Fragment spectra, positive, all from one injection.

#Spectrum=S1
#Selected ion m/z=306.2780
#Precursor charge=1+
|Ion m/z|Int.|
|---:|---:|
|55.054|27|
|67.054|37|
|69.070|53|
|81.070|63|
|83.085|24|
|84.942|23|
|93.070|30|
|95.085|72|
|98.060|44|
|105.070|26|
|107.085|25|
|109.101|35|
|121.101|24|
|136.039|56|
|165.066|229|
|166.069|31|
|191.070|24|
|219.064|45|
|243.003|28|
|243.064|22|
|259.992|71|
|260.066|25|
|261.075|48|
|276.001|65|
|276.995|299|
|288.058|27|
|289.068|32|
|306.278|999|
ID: Best ion formula, uncertain: C20H36NO+. Retention time: 0.2 min.

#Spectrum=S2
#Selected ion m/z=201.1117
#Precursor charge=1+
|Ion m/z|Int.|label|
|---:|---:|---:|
|57.070|280|C4H9+|
|67.054|169|C5H7+|
|69.070|162|C5H9+|
|79.054|338|C6H7+|
|81.070|325|C6H9+|
|85.028|121|C4H5O2+|
|93.070|337|C7H9+|
|95.085|275|C7H11+|
|97.065|212|C6H9O+|
|102.091|119||
|105.070|114|C8H9+ (C2H8O4 lost)|
|109.101|263|C8H13+ (C2H4O4 lost)|
|114.055|161||
|119.085|290|C9H11+ (CH6O4 lost)|
|121.101|203|C9H13+ (CH4O4 lost)|
|123.044|107|C7H7O2+ (C3H10O2 lost)|
|123.080|133|C8H11O+ (C2H6O3 lost)|
|137.096|345|C9H13O+ (CH2O2 + H2O lost)|
|145.065|138||
|145.101|190||
|147.080|257|C10H11O+ (3 H2O lost)|
|155.095|177||
|158.081|211||
|159.116|109||
|165.091|999|C10H13O2+ (2 H2O lost)|
|173.059|157||
|183.102|486||
|201.112|332|C10H17O4+ precursor|
ID: C10H17O4+; most likely C10H16O4 as [M+H]+. No structure assigned. Estimated probability 0.88. Retention time: 0.2 min.

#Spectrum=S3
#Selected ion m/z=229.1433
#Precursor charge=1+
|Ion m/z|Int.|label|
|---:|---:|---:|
|55.054|111|C4H7+|
|57.034|198|C3H5O+|
|57.070|269|C4H9+|
|67.054|625|C5H7+|
|69.070|171|C5H9+|
|71.049|97|C4H7O+|
|71.086|101|C5H11+|
|81.070|235|C6H9+|
|83.085|164|C6H11+|
|91.054|82|C7H7+|
|93.070|82|C7H9+|
|95.085|204|C7H11+|
|109.101|999|C8H13+|
|111.080|86|C7H11O+|
|115.964|466||
|119.085|137|C9H11+|
|133.101|93|C10H13+ (C2H8O4 lost)|
|133.974|282||
|137.096|95|C9H13O+ (C3H8O3 lost)|
|147.116|107|C11H15+ (CH6O4 lost)|
|155.106|100|C9H15O2+ (C3H6O2 lost)|
|159.080|164|C11H11O+ (CH10O3 lost)|
|168.065|168||
|170.081|114||
|173.117|320|C9H17O3+ (C3H4O lost)|
|201.090|288||
|211.076|134||
|229.143|454|C12H21O4+ precursor|
ID: C12H21O4+; most likely C12H20O4 as [M+H]+. No structure assigned. Estimated probability 0.81. Retention time: 0.2 min.

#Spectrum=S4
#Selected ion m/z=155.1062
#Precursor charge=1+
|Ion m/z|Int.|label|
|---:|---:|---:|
|55.054|149|C4H7+|
|57.034|121|C3H5O+ (C6H10O lost)|
|57.070|64|C4H9+ (C5H6O2 lost)|
|67.054|999|C5H7+ (C4H8O2 lost)|
|69.070|95|C5H9+ (C4H6O2 lost)|
|71.013|111|C3H3O2+ (C6H12 lost)|
|71.049|108|C4H7O+ (C5H8O lost)|
|81.033|269|C5H5O+ (C4H10O lost)|
|81.070|256|C6H9+ (C3H6O2 lost)|
|83.085|92|C6H11+ (C3H4O2 lost)|
|85.028|102|C4H5O2+ (C5H10 lost)|
|85.065|62|C5H9O+ (C4H6O lost)|
|91.054|68|C7H7+ (C2H8O2 lost)|
|93.070|80|C7H9+ (C2H6O2 lost)|
|95.049|90|C6H7O+ (C3H8O lost)|
|95.085|280|C7H11+ (C2H4O2 lost)|
|99.044|68|C5H7O2+ (C4H8 lost)|
|109.028|281||
|109.065|89|C7H9O+ (C2H6O lost)|
|109.101|525|C8H13+ (CH2O2 lost)|
|111.080|97|C7H11O+ (C2H4O lost)|
|113.963|97||
|127.039|175||
|128.107|100||
|131.974|65||
|137.023|162||
|137.096|98|C9H13O+ (H2O lost)|
|155.106|135|C9H15O2+ precursor|
ID: C9H15O2+; most likely C9H14O2 as [M+H]+. No structure assigned. Estimated probability 0.82. Retention time: 0.1 min.

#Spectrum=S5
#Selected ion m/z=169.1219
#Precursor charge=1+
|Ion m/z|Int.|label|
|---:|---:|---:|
|57.034|110|C3H5O+|
|67.054|279|C5H7+|
|69.070|176|C5H9+|
|71.049|120|C4H7O+ (C6H10O lost)|
|79.054|221|C6H7+ (C4H10O2 lost)|
|81.070|447|C6H9+ (C4H8O2 lost)|
|83.049|109|C5H7O+ (C5H10O lost)|
|85.065|106|C5H9O+ (C5H8O lost)|
|93.070|105|C7H9+ (C3H8O2 lost)|
|95.049|410|C6H7O+ (C4H10O lost)|
|95.085|337|C7H11+ (C3H6O2 lost)|
|97.065|168|C6H9O+ (C4H8O lost)|
|105.070|105|C8H9+ (C2H8O2 lost)|
|107.085|149|C8H11+ (C2H6O2 lost)|
|109.028|181||
|109.065|155|C7H9O+ (C3H8O lost)|
|109.101|237|C8H13+ (C2H4O2 lost)|
|114.018|106||
|123.044|999||
|123.080|202|C8H11O+ (C2H6O lost)|
|123.117|144|C9H15+ (CH2O2 lost)|
|125.059|138|C7H9O2+ (C3H8 lost)|
|133.101|197|C10H13+ (2 H2O lost)|
|141.054|222||
|151.039|196||
|151.075|163||
|151.111|163|C10H15O+ (H2O lost)|
|169.121|124|C10H17O2+ precursor|
ID: C10H17O2+; most likely C10H16O2 as [M+H]+. No structure assigned. Estimated probability 0.92. Retention time: 0.2 min.

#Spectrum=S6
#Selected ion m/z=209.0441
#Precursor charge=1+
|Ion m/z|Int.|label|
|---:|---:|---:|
|67.054|43||
|69.070|51||
|81.033|43|C5H5O+|
|81.070|64||
|83.049|42||
|93.070|74|C7H9+|
|95.085|66||
|107.085|68||
|120.081|52||
|121.065|60|C8H9O+ (C2O4 lost)|
|121.101|61||
|131.085|57||
|135.080|47||
|135.116|52||
|145.101|57||
|149.023|999|C8H5O3+ (C2H4O2 lost)|
|149.059|60||
|149.096|77||
|150.026|55||
|151.039|216|C8H7O3+ (C2H2O2 lost)|
|163.039|46|C9H7O3+ (CH2O2 lost)|
|163.075|77||
|163.111|98||
|167.070|158||
|181.049|79|C9H9O4+ (CO lost)|
|191.070|195||
|191.106|58||
|209.044|171|C10H9O5+ precursor|
ID: Best ion formula, uncertain: C10H9O5+. Estimated probability 0.59. Retention time: 0.1 min.
Ranked candidates for C10H8O5 [M+H]+: methyl 2-(1,3-benzodioxol-5-yl)-2-oxoacetate, COC(=O)C(=O)c1ccc2c(c1)OCO2: 0.20 | none of these: 0.80

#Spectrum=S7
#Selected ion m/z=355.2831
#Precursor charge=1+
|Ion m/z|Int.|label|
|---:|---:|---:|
|57.070|394|C4H9+|
|67.054|519|C5H7+|
|69.070|321|C5H9+|
|71.085|305|C5H11+|
|79.054|222|C6H7+|
|81.070|999|C6H9+|
|83.085|420|C6H11+|
|91.057|599||
|93.069|317|C7H9+|
|95.085|955|C7H11+|
|97.101|308|C7H13+|
|107.085|342|C8H11+|
|109.101|640|C8H13+|
|119.085|187|C9H11+|
|121.101|357|C9H13+|
|123.117|350|C9H15+|
|133.101|190|C10H13+|
|135.116|231|C10H15+|
|147.117|196|C11H15+|
|149.132|254|C11H17+|
|161.132|315|C12H17+|
|163.147|269|C12H19+|
|175.148|207|C13H19+|
|214.107|237||
|245.226|631|C18H29+|
|263.236|630|C18H31O+ (C3H8O3 lost)|
|285.008|301||
|337.272|353|C21H37O3+ (H2O lost)|
ID: C21H39O4+; most likely C21H38O4 as [M+H]+. No structure assigned. Estimated probability 0.96. Retention time: 0.1 min.

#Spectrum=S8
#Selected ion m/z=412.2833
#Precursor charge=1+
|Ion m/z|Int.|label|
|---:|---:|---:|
|69.070|123|C5H9+|
|81.070|73|C6H9+|
|83.085|47|C6H11+|
|95.085|67|C7H11+|
|97.065|105|C6H9O+|
|107.085|56|C8H11+|
|109.065|63|C7H9O+|
|109.101|60|C8H13+|
|119.085|65|C9H11+|
|140.034|47|C6H6NO3+|
|143.085|100|C11H11+|
|145.101|46|C11H13+|
|170.117|131|C9H16NO2+|
|182.117|679|C10H16NO2+|
|196.097|100|C10H14NO3+|
|196.133|84|C11H18NO2+|
|199.148|46|C15H19+|
|201.163|49|C15H21+|
|213.163|135|C16H21+|
|214.107|999||
|215.110|89||
|217.194|63|C16H25+|
|224.164|49|C13H22NO2+|
|225.163|109|C17H21+|
|231.174|109|C16H23O+|
|384.288|83|C25H38NO2+ (CO lost)|
|394.273|166|C26H36NO2+ (H2O lost)|
|412.284|251|C26H38NO3+ precursor|
ID: The ion is C26H38NO3+. Estimated probability 0.99. Retention time: 0.1 min.

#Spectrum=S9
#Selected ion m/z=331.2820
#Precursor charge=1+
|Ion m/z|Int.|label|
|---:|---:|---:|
|57.070|625|C4H9+|
|67.054|265|C5H7+|
|69.070|213|C5H9+|
|71.085|617|C5H11+|
|81.070|492|C6H9+|
|83.086|339|C6H11+|
|85.101|433|C6H13+|
|95.085|888|C7H11+|
|107.085|259|C8H11+|
|109.101|907|C8H13+|
|121.101|309|C9H13+|
|123.043|268||
|123.116|220|C9H15+|
|135.117|294|C10H15+|
|189.163|244||
|191.179|286||
|208.883|219||
|226.893|291||
|231.898|673||
|239.236|377|C16H31O+ (C3H8O3 lost)|
|249.909|999||
|277.194|222||
|285.851|367||
|295.204|588||
|308.867|233||
|308.900|599||
|313.216|773||
|313.273|975|C19H37O3+ (H2O lost)|
ID: C19H39O4+; most likely C19H38O4 as [M+H]+. No structure assigned. Estimated probability 0.95. Retention time: 0.2 min.

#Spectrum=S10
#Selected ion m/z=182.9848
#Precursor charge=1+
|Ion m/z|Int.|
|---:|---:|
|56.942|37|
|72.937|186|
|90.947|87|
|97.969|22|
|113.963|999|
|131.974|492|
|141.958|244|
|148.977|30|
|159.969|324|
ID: Likely inorganic or metal-containing ion. Estimated probability 0.80. Retention time: 0.2 min.

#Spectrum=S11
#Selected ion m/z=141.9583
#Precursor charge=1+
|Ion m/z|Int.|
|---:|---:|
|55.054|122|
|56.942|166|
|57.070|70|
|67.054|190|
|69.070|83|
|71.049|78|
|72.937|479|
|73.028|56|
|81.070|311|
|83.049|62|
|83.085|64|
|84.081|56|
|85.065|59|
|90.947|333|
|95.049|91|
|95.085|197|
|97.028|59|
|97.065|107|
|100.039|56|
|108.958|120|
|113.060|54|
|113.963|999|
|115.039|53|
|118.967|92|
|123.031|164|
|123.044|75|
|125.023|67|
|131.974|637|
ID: Neutral losses: CO to 113.963. Retention time: 0.2 min.

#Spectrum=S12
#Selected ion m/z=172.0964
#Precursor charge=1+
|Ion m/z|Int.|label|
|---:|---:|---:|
|55.054|367|C4H7+|
|57.070|266|C4H9+|
|67.054|201|C5H7+|
|69.070|453|C5H9+|
|71.049|80|C4H7O+|
|71.085|122|C5H11+|
|72.044|215|C3H6NO+|
|73.028|138|C3H5O2+ (C5H9NO lost)|
|79.054|107|C6H7+ (C2H7NO3 lost)|
|81.070|268|C6H9+ (C2H5NO3 lost)|
|83.085|296|C6H11+ (C2H3NO3 lost)|
|85.028|82|C4H5O2+ (C4H9NO lost)|
|85.065|104|C5H9O+ (C3H5NO2 lost)|
|89.071|313||
|93.070|107|C7H9+ (CH5NO3 lost)|
|95.085|130|C7H11+ (CH3NO3 lost)|
|97.065|91|C6H9O+ (C2H5NO2 lost)|
|97.101|254|C7H13+ (CHNO3 lost)|
|102.018|281|C3H4NO3+ (C5H10 lost)|
|107.085|117||
|109.101|211||
|111.044|78|C6H7O2+ (C2H7NO lost)|
|116.034|78|C4H6NO3+ (C4H8 lost)|
|125.096|104||
|126.091|78|C7H12NO+ (CH2O2 lost)|
|127.039|98|C6H7O3+ (C2H7N lost)|
|127.075|88|C7H11O2+ (CH3NO lost)|
|172.096|999|C8H14NO3+ precursor|
ID: C8H14NO3+; most likely C8H13NO3 as [M+H]+. No structure assigned. Estimated probability 0.83. Retention time: 0.1 min.

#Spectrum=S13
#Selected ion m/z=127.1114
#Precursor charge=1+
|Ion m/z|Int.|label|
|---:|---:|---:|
|53.039|169|C4H5+ (C4H10O lost)|
|55.054|217|C4H7+ (C4H8O lost)|
|57.034|274|C3H5O+ (C5H10 lost)|
|57.070|244|C4H9+ (C4H6O lost)|
|59.049|93|C3H7O+ (C5H8 lost)|
|67.018|196||
|67.054|703|C5H7+ (C3H8O lost)|
|69.033|127|C4H5O+ (C4H10 lost)|
|69.070|106|C5H9+ (C3H6O lost)|
|71.013|77||
|71.049|291|C4H7O+ (C4H8 lost)|
|79.054|171|C6H7+ (C2H8O lost)|
|81.033|999||
|81.070|988|C6H9+ (C2H6O lost)|
|82.065|149||
|83.049|184|C5H7O+ (C3H8 lost)|
|83.085|115|C6H11+ (C2H4O lost)|
|84.081|77||
|85.028|217||
|85.051|148||
|85.065|337|C5H9O+ (C3H6 lost)|
|99.044|333||
|100.076|77||
|109.028|623||
|109.065|365||
|109.101|426|C8H13+ (H2O lost)|
|111.092|78||
|127.111|188|C8H15O+ precursor|
ID: C8H15O+; most likely C8H14O as [M+H]+. No structure assigned. Estimated probability 0.98. Retention time: 0.2 min.

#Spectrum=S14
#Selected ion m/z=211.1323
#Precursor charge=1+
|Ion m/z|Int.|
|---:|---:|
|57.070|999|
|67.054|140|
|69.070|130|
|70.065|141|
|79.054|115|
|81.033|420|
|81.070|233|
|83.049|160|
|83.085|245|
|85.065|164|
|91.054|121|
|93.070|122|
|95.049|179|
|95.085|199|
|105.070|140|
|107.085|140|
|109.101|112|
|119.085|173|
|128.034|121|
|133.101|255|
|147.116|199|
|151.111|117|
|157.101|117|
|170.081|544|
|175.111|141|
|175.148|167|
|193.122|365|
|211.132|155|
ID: Neutral losses: H2O to 193.122, 2 H2O to 175.111, 3 H2O to 157.101, CH2O2 + H2O to 147.116. Small ions: 151.111 C10H15O+, 147.116 C11H15+, 133.101 C10H13+, 119.085 C9H11+, 109.101 C8H13+, 107.085 C8H11+, 105.070 C8H9+, 95.085 C7H11+, 95.049 C6H7O+, 93.070 C7H9+, 91.054 C7H7+, 85.065 C5H9O+, 83.085 C6H11+, 83.049 C5H7O+, 81.070 C6H9+, 81.033 C5H5O+, 79.054 C6H7+, 69.070 C5H9+, 67.054 C5H7+, 57.070 C4H9+. Retention time: 0.1 min.

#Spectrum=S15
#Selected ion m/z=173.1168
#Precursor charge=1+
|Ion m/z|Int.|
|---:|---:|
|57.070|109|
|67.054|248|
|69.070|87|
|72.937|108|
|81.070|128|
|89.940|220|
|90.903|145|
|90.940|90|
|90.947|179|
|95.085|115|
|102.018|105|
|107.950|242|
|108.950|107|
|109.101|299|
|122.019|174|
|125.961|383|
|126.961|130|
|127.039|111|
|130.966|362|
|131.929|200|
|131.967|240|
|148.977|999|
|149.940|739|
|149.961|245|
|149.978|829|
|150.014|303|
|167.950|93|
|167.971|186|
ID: C9H17O3+; most likely C9H16O3 as [M+H]+. No structure assigned. Much of the strong signal is not assigned to this ion. Retention time: 0.2 min.

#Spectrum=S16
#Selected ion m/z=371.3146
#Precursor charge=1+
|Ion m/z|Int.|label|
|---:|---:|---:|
|55.054|122|C4H7+|
|57.070|252|C4H9+|
|69.070|24||
|71.085|284|C5H11+|
|73.047|180||
|83.049|79|C5H7O+|
|91.057|743||
|92.057|21||
|95.085|55|C7H11+|
|97.101|108|C7H13+|
|101.060|533|C5H9O2+|
|111.044|546|C6H7O2+|
|123.080|50|C8H11O+|
|129.054|811|C6H9O3+|
|141.066|23||
|147.065|999|C6H11O4+|
|148.069|43||
|268.978|78||
|285.009|402||
|286.010|67||
|299.061|56||
|303.020|48||
|355.069|163||
|356.069|47||
ID: Tentatively Di(2-ethylhexyl) adipate, CCCCC(CC)COC(=O)CCCCC(=O)OCC(CC)CCCC (C22H42O4, [M+H]+). Estimated probability 0.62. Retention time: 0.2 min.
Ranked candidates for C22H42O4 [M+H]+: Di(2-ethylhexyl) adipate, CCCCC(CC)COC(=O)CCCCC(=O)OCC(CC)CCCC: 0.62 | Dioctyl adipate, CCCCCCCCOC(=O)CCCCC(=O)OCCCCCCCC: 0.07 | none of these: 0.31

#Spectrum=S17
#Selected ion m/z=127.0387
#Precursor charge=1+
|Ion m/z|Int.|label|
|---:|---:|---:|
|53.039|103|C4H5+ (C2H2O3 lost)|
|55.054|155|C4H7+ (C2O3 lost)|
|57.034|174|C3H5O+ (C3H2O2 lost)|
|57.070|172||
|59.049|82||
|67.018|133|C4H3O+ (C2H4O2 lost)|
|67.054|503||
|69.033|113|C4H5O+ (C2H2O2 lost)|
|69.070|80||
|71.013|57|C3H3O2+ (C3H4O lost)|
|71.049|210|C4H7O+ (C2O2 lost)|
|79.054|112||
|81.033|699|C5H5O+ (CH2O2 lost)|
|81.070|738||
|82.065|93||
|83.049|180|C5H7O+ (CO2 lost)|
|83.085|71||
|85.028|151|C4H5O2+ (C2H2O lost)|
|85.051|108||
|85.065|226||
|99.044|254|C5H7O2+ (CO lost)|
|99.080|54||
|100.075|44||
|109.028|402|C6H5O2+ (H2O lost)|
|109.065|308||
|109.101|332||
|111.091|49||
|127.038|999|C6H7O3+ precursor|
ID: The ion is C6H7O3+. Estimated probability 1.00. Retention time: 0.1 min.

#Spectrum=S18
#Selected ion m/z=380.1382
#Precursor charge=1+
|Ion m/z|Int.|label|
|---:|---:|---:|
|67.054|65|C5H7+|
|69.070|74||
|81.070|68|C6H9+|
|83.086|17||
|91.054|159|C7H7+ benzyl/tropylium|
|93.070|15||
|95.085|76||
|105.033|17||
|105.070|20||
|107.085|28||
|109.101|60||
|119.085|15||
|121.101|29||
|123.044|15||
|132.080|275|C9H10N+|
|133.101|18||
|135.115|16||
|146.023|30||
|159.116|17||
|192.102|21||
|249.065|25|C15H9N2O2+|
|321.100|22|C22H13N2O+ (C2H5NO lost)|
|323.117|514|C22H15N2O+ (C2H3NO lost)|
|323.155|18||
|324.121|88||
|339.113|23|C22H15N2O2+ (C2H3N lost)|
|349.096|28|C23H13N2O2+ (CH5N lost)|
|380.138|999|C24H18N3O2+ precursor|
ID: Likely Benzomalvin B, CN1C(=O)c2ccccc2-n2c(nc3ccccc3c2=O)C1=Cc1ccccc1 (C24H17N3O2, [M+H]+). Likely class: Pyrimidodiazepines. Estimated probability 0.83. Retention time: 0.2 min.
Ranked candidates for C24H17N3O2 [M+H]+: Benzomalvin B, CN1C(=O)c2ccccc2-n2c(nc3ccccc3c2=O)C1=Cc1ccccc1: 0.83 | none of these: 0.17

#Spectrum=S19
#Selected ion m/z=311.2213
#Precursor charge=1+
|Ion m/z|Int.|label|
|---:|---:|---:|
|55.054|211|C4H7+|
|57.070|329|C4H9+|
|67.054|448|C5H7+|
|69.070|356|C5H9+|
|71.085|316|C5H11+|
|79.054|127|C6H7+|
|81.070|503|C6H9+|
|83.085|277|C6H11+|
|85.101|109|C6H13+|
|93.070|185|C7H9+|
|95.085|391|C7H11+|
|97.064|124|C6H9O+|
|97.101|263|C7H13+|
|99.080|118|C6H11O+|
|105.070|87|C8H9+|
|107.085|213|C8H11+|
|109.101|191|C8H13+|
|121.101|152|C9H13+|
|123.117|119|C9H15+|
|125.096|186|C8H13O+|
|131.085|84|C10H11+|
|133.101|99|C10H13+|
|135.117|170|C10H15+|
|149.132|98|C11H17+|
|275.199|183|C18H27O2+ (2 H2O lost)|
|292.226|410||
|293.209|999||
|294.212|94||
ID: The ion is C18H31O4+. Estimated probability 1.00. Retention time: 0.1 min.

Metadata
Sample origin: Alternaria
MS platform: Q Exactive
Sample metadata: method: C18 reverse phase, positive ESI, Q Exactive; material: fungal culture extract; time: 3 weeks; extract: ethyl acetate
Data set: Chemical and Genetic Fungal Diversity
Accession: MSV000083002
